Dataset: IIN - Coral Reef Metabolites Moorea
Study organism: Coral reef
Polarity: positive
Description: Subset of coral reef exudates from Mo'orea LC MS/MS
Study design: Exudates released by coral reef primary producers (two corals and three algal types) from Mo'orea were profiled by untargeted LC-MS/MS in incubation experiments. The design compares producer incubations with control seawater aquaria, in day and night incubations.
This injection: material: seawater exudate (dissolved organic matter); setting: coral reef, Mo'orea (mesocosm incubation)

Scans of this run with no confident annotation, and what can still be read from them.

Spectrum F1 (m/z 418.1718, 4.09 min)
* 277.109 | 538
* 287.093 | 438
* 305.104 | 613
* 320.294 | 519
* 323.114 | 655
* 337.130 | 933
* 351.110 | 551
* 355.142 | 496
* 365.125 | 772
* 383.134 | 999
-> Tentative composition C18H28NO10+. A better scan would help confirm this.

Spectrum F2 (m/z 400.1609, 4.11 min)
* 259.097 | 330 [C15H15O4+ (C3H11NO5 lost)]
* 301.107 | 364 [C17H17O5+ (CH9NO4 lost)]
* 305.102 | 324 [C16H17O6+ (C2H9NO3 lost)]
* 319.118 | 610 [C17H19O6+ (CH7NO3 lost)]
* 337.129 | 457 [C17H21O7+ (CH5NO2 lost)]
* 347.112 | 542 [C18H19O7+ (2 H2O + NH3 lost)]
* 347.150 | 332
* 365.124 | 999 [C18H21O8+ (H2O + NH3 lost)]
* 365.161 | 311
* 383.132 | 578
-> Tentative composition C18H26NO9+. A better scan would help confirm this.

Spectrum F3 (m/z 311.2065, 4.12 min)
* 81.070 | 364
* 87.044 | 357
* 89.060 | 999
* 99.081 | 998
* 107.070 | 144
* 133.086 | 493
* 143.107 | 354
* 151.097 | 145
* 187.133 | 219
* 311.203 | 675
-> Candidate ion formulas, none certain: C14H31O7+ (score 0.87, explains 80%). If right, neutral C14H30O7, [M+H]+. Assuming C14H31O7+: main product ions: 151.097 C6H15O4+, 143.107 C8H15O2+, 133.086 C6H13O3+, 107.070 C4H11O3+, 99.081 C6H11O+, 89.060 C4H9O2+, 87.044 C4H7O2+, 81.070 C6H9+. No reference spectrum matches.

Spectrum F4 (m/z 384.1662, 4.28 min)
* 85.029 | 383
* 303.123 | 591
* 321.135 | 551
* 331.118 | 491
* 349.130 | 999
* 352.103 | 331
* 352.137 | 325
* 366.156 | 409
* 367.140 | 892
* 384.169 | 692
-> Mass differences fit NH3 to 367.140, H2O to 366.156, H2O + NH3 to 349.130. Fragments with one fitting formula: 85.029 C4H5O2+. No confident formula. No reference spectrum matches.

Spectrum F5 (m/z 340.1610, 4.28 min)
* 123.044 | 139 [C7H7O2+]
* 125.060 | 300 [C7H9O2+]
* 153.055 | 493 [C8H9O3+ (C5H17NO6 lost)]
* 155.070 | 146 [C8H11O3+ (C5H15NO6 lost)]
* 167.071 | 197 [C9H11O3+ (C4H15NO6 lost)]
* 181.050 | 110 [C9H9O4+ (C4H17NO5 lost)]
* 183.066 | 999 [C9H11O4+ (C4H15NO5 lost)]
* 213.076 | 759 [C10H13O5+ (C3H13NO4 lost)]
* 259.081 | 184 [C11H15O7+ (C2H11NO2 lost)]
* 273.097 | 184 [C12H17O7+ (CH9NO2 lost)]
-> Tentative composition C13H26NO9+.

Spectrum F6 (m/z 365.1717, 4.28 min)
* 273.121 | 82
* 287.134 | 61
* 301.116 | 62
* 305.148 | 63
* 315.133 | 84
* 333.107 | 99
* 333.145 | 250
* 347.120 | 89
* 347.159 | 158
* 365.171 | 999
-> Mass differences fit CH4O to 333.145. No confident formula. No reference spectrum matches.

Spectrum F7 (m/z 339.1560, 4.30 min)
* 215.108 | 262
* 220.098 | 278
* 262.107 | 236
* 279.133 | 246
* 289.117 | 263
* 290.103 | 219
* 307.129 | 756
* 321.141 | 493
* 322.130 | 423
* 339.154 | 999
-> Mass differences fit NH3 to 322.130. No confident formula. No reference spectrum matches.

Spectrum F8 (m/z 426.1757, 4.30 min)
* 313.107 | 268 [C18H17O5+ (C2H11NO4 lost)]
* 331.119 | 325
* 345.134 | 526 [C19H21O6+ (CH7NO3 lost)]
* 349.137 | 374 [C14H23NO9+•]
* 352.176 | 395 [C18H26NO6+ (C2H2O3 lost)]
* 363.146 | 387
* 373.129 | 512 [C20H21O7+ (2 H2O + NH3 lost)]
* 391.141 | 999
* 394.149 | 283 [C19H24NO8+ (CH4O lost)]
* 409.153 | 627
-> Ion formula C20H28NO9+; adduct and structure open.

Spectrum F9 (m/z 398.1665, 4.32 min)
* 121.029 | 292 [C7H5O2+]
* 139.039 | 142 [C7H7O3+]
* 153.055 | 254 [C8H9O3+]
* 155.034 | 999 [C7H7O4+]
* 167.034 | 369 [C8H7O4+]
* 181.050 | 946 [C9H9O4+]
* 209.045 | 135 [C10H9O5+ (C5H19NO6 lost)]
* 223.061 | 131
* 271.081 | 234 [C12H15O7+ (C3H13NO4 lost)]
* 331.102 | 241 [C14H19O9+ (CH9NO2 lost)]
-> C15H28NO11+; most likely C15H24O11 as [M+NH4]+. No structure assigned.

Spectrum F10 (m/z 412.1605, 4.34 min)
* 87.044 | 656 [C4H7O2+]
* 95.049 | 369 [C6H7O+]
* 97.029 | 432 [C5H5O2+]
* 127.075 | 366 [C7H11O2+]
* 139.039 | 763 [C7H7O3+]
* 141.055 | 375 [C7H9O3+]
* 155.071 | 999 [C8H11O3+]
* 243.084 | 376
* 377.124 | 429 [C19H21O8+ (H2O + NH3 lost)]
* 395.129 | 427
-> Ion formula C19H26NO9+; adduct and structure open. A better scan would help confirm this.

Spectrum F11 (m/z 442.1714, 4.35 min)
* 75.044 | 611 [C3H7O2+]
* 111.044 | 263 [C6H7O2+]
* 141.055 | 469 [C7H9O3+]
* 169.050 | 999 [C8H9O4+]
* 201.076 | 999 [C9H13O5+]
* 361.129 | 355 [C19H21O7+ (CH7NO3 lost)]
* 379.140 | 266 [C19H23O8+ (CH5NO2 lost)]
* 389.119 | 310
* 407.131 | 571
* 425.143 | 339
-> Tentative composition C20H28NO10+.

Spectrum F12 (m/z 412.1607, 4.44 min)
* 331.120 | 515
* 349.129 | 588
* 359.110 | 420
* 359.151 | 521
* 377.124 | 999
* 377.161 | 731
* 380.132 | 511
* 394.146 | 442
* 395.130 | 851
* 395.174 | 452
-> Ion formula C19H26NO9+; adduct and structure open.

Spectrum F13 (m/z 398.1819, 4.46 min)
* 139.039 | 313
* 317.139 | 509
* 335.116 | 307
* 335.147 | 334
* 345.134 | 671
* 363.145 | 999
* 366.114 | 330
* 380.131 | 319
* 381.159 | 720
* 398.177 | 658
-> Mass differences fit H2O + NH3 to 363.145. Fragments with one fitting formula: 139.039 C7H7O3+. No confident formula. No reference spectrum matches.

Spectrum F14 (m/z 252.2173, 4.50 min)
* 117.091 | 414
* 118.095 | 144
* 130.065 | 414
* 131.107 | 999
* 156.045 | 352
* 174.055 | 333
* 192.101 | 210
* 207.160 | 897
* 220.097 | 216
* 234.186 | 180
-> C12H30NO4+; most likely C12H26O4 as [M+NH4]+. No structure assigned.

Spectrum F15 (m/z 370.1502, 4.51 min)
* 289.108 | 561 [C16H17O5+ (CH7NO3 lost)]
* 307.118 | 636 [C16H19O6+ (CH5NO2 lost)]
* 317.139 | 701
* 320.114 | 637 [C16H18NO6+ (CH6O2 lost)]
* 335.112 | 823 [C17H19O7+ (H2O + NH3 lost)]
* 335.150 | 999
* 338.123 | 897 [C16H20NO7+ (CH4O lost)]
* 353.124 | 788 [C17H21O8+ (NH3 lost)]
* 353.161 | 740
* 370.151 | 600 [precursor]
-> Ion formula C17H24NO8+; adduct and structure open.

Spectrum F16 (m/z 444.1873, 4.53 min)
* 141.055 | 520 [C7H9O3+]
* 331.118 | 562 [C18H19O6+ (C2H11NO4 lost)]
* 345.134 | 442 [C19H21O6+ (CH9NO4 lost)]
* 349.129 | 544 [C18H21O7+ (C2H9NO3 lost)]
* 359.113 | 400 [C19H19O7+ (CH11NO3 lost)]
* 363.146 | 574
* 377.124 | 435 [C19H21O8+ (CH9NO2 lost)]
* 391.139 | 705 [C20H23O8+ (2 H2O + NH3 lost)]
* 409.153 | 999
* 427.164 | 430
-> C20H30NO10+; most likely C20H26O10 as [M+NH4]+. No structure assigned.

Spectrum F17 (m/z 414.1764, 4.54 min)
* 99.044 | 477 [C5H7O2+]
* 273.112 | 416 [C16H17O4+ (C3H11NO5 lost)]
* 301.107 | 445 [C17H17O5+ (C2H11NO4 lost)]
* 319.119 | 435 [C17H19O6+ (C2H9NO3 lost)]
* 333.133 | 600 [C18H21O6+ (CH7NO3 lost)]
* 347.113 | 419 [C18H19O7+ (CH9NO2 lost)]
* 351.145 | 524 [C18H23O7+ (CH5NO2 lost)]
* 361.129 | 706 [C19H21O7+ (2 H2O + NH3 lost)]
* 379.141 | 999
* 397.152 | 542
-> C19H28NO9+; most likely C19H24O9 as [M+NH4]+. No structure assigned.

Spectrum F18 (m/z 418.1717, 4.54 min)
* 277.108 | 508 [C15H17O5+ (C3H11NO5 lost)]
* 305.103 | 723 [C16H17O6+ (C2H11NO4 lost)]
* 319.119 | 474 [C17H19O6+ (CH9NO4 lost)]
* 323.114 | 799 [C16H19O7+ (C2H9NO3 lost)]
* 337.130 | 786
* 351.109 | 673 [C17H19O8+ (CH9NO2 lost)]
* 355.141 | 506
* 365.124 | 761 [C18H21O8+ (2 H2O + NH3 lost)]
* 369.120 | 517
* 383.132 | 999
-> C18H28NO10+; most likely C18H24O10 as [M+NH4]+. No structure assigned.

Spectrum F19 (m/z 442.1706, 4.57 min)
* 75.044 | 609 [C3H7O2+]
* 141.055 | 420 [C7H9O3+]
* 169.050 | 943 [C8H9O4+]
* 201.076 | 999 [C9H13O5+]
* 347.114 | 256 [C18H19O7+ (C2H9NO3 lost)]
* 361.128 | 288 [C19H21O7+ (CH7NO3 lost)]
* 389.117 | 272
* 407.131 | 488
* 424.250 | 201
* 425.142 | 256
-> Tentative composition C20H28NO10+.

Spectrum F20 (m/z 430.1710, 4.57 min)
* 111.044 | 464 [C6H7O2+]
* 289.107 | 404 [C16H17O5+ (C3H11NO5 lost)]
* 317.102 | 451 [C17H17O6+ (C2H11NO4 lost)]
* 335.112 | 611 [C17H19O7+ (C2H9NO3 lost)]
* 349.129 | 645 [C18H21O7+ (CH7NO3 lost)]
* 363.108 | 469 [C18H19O8+ (CH9NO2 lost)]
* 367.139 | 508 [C18H23O8+ (CH5NO2 lost)]
* 377.123 | 486 [C19H21O8+ (2 H2O + NH3 lost)]
* 381.116 | 436
* 395.131 | 999
-> C19H28NO10+; most likely C19H24O10 as [M+NH4]+. No structure assigned.

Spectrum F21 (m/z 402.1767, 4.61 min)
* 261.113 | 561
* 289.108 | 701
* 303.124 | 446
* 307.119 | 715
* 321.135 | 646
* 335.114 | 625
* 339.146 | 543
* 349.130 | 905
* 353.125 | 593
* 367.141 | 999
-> C18H28NO9+; most likely C18H24O9 as [M+NH4]+. No structure assigned.

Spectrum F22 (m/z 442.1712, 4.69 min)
* 301.107 | 522 [C17H17O5+ (C3H11NO5 lost)]
* 329.103 | 411 [C18H17O6+ (C2H11NO4 lost)]
* 347.113 | 400 [C18H19O7+ (C2H9NO3 lost)]
* 361.128 | 514 [C19H21O7+ (CH7NO3 lost)]
* 375.105 | 348
* 379.137 | 390
* 389.116 | 447
* 389.166 | 456
* 407.129 | 999
* 425.139 | 540
-> Ion formula C20H28NO10+; adduct and structure open.

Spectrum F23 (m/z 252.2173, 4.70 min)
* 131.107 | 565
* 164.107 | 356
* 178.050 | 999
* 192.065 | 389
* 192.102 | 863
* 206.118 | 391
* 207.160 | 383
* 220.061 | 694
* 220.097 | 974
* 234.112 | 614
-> Tentative composition C12H30NO4+. A better scan would help confirm this.

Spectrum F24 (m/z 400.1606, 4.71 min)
* 89.060 | 931 [C4H9O2+]
* 133.086 | 999 [C6H13O3+]
* 134.089 | 491
* 305.102 | 325 [C16H17O6+ (C2H9NO3 lost)]
* 319.118 | 399 [C17H19O6+ (CH7NO3 lost)]
* 337.129 | 428 [C17H21O7+ (CH5NO2 lost)]
* 347.149 | 378
* 365.123 | 665 [C18H21O8+ (H2O + NH3 lost)]
* 365.161 | 432
* 383.130 | 434
-> C18H26NO9+; most likely C18H22O9 as [M+NH4]+. No structure assigned.

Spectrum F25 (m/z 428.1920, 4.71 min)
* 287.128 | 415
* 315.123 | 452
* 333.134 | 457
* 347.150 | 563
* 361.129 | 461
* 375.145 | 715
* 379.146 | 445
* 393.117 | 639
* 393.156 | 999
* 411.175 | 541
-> Mass differences fit H2O + NH3 to 393.156. No confident formula. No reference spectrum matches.

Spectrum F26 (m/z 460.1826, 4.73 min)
* 301.107 | 534 [C17H17O5+ (C3H13NO6 lost)]
* 333.097 | 536 [C17H17O7+ (C3H13NO4 lost)]
* 347.113 | 813 [C18H19O7+ (C2H11NO4 lost)]
* 365.123 | 735 [C18H21O8+ (C2H9NO3 lost)]
* 379.140 | 668 [C19H23O8+ (CH7NO3 lost)]
* 393.116 | 544
* 397.151 | 507 [C19H25O9+ (CH5NO2 lost)]
* 407.127 | 583
* 411.126 | 520
* 425.142 | 999
-> C20H30NO11+; most likely C20H26O11 as [M+NH4]+. No structure assigned.

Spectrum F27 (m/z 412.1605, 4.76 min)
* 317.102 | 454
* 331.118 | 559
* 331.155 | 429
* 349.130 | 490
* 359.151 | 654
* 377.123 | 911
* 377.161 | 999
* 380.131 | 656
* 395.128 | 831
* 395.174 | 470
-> Ion formula C19H26NO9+; adduct and structure open. A better scan would help confirm this.

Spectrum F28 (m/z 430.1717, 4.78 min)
* 289.107 | 605 [C16H17O5+ (C3H11NO5 lost)]
* 317.102 | 598 [C17H17O6+ (C2H11NO4 lost)]
* 335.112 | 790 [C17H19O7+ (C2H9NO3 lost)]
* 349.128 | 767 [C18H21O7+ (CH7NO3 lost)]
* 363.107 | 602 [C18H19O8+ (CH9NO2 lost)]
* 367.139 | 568 [C18H23O8+ (CH5NO2 lost)]
* 377.122 | 636 [C19H21O8+ (2 H2O + NH3 lost)]
* 377.161 | 578
* 381.115 | 595
* 395.129 | 999
-> C19H28NO10+; most likely C19H24O10 as [M+NH4]+. No structure assigned.

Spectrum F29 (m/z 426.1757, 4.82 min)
* 285.112 | 415 [C17H17O4+ (C3H11NO5 lost)]
* 331.118 | 481 [C18H19O6+ (C2H9NO3 lost)]
* 345.133 | 519 [C19H21O6+ (CH7NO3 lost)]
* 363.145 | 580 [C19H23O7+ (CH5NO2 lost)]
* 373.126 | 397
* 373.168 | 420
* 377.123 | 412 [C19H21O8+ (CH7NO lost)]
* 391.137 | 999
* 394.152 | 446
* 409.149 | 987 [C20H25O9+ (NH3 lost)]
-> Ion formula C20H28NO9+; adduct and structure open.

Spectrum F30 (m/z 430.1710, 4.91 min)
* 289.107 | 547 [C16H17O5+ (C3H11NO5 lost)]
* 317.102 | 679 [C17H17O6+ (C2H11NO4 lost)]
* 335.113 | 775 [C17H19O7+ (C2H9NO3 lost)]
* 349.128 | 674 [C18H21O7+ (CH7NO3 lost)]
* 363.108 | 720 [C18H19O8+ (CH9NO2 lost)]
* 367.139 | 576 [C18H23O8+ (CH5NO2 lost)]
* 377.123 | 525 [C19H21O8+ (2 H2O + NH3 lost)]
* 377.161 | 533
* 381.116 | 677
* 395.130 | 999
-> Ion formula C19H28NO10+; adduct and structure open.

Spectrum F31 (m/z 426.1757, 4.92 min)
* 285.112 | 369 [C17H17O4+ (C3H11NO5 lost)]
* 313.107 | 430 [C18H17O5+ (C2H11NO4 lost)]
* 331.118 | 401 [C18H19O6+ (C2H9NO3 lost)]
* 345.133 | 519 [C19H21O6+ (CH7NO3 lost)]
* 363.145 | 395 [C19H23O7+ (CH5NO2 lost)]
* 373.126 | 514
* 377.126 | 414
* 391.136 | 999
* 394.152 | 390 [C19H24NO8+ (CH4O lost)]
* 409.149 | 705 [C20H25O9+ (NH3 lost)]
-> Ion formula C20H28NO9+; adduct and structure open.

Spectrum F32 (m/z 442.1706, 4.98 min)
* 99.044 | 780 [C5H7O2+]
* 329.138 | 547 [C19H21O5+ (CH7NO5 lost)]
* 347.112 | 658 [C18H19O7+ (C2H9NO3 lost)]
* 361.128 | 586 [C19H21O7+ (CH7NO3 lost)]
* 379.137 | 613
* 389.115 | 564
* 389.166 | 627
* 407.126 | 999
* 407.172 | 642
* 425.137 | 554
-> Ion formula C20H28NO10+; adduct and structure open.

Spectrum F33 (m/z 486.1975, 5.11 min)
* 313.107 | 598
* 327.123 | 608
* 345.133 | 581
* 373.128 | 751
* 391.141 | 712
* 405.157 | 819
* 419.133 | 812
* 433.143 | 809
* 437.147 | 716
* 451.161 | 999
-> C22H32NO11+; most likely C22H28O11 as [M+NH4]+. No structure assigned.

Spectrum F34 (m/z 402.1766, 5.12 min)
* 289.107 | 199 [C16H17O5+ (C2H11NO4 lost)]
* 307.118 | 257 [C16H19O6+ (C2H9NO3 lost)]
* 321.134 | 171 [C17H21O6+ (CH7NO3 lost)]
* 335.113 | 242 [C17H19O7+ (CH9NO2 lost)]
* 339.145 | 161 [C17H23O7+ (CH5NO2 lost)]
* 340.037 | 319
* 349.128 | 227 [C18H21O7+ (2 H2O + NH3 lost)]
* 353.124 | 172 [C17H21O8+ (CH7NO lost)]
* 367.139 | 310 [C18H23O8+ (H2O + NH3 lost)]
* 385.059 | 999
-> C18H28NO9+; most likely C18H24O9 as [M+NH4]+. No structure assigned.
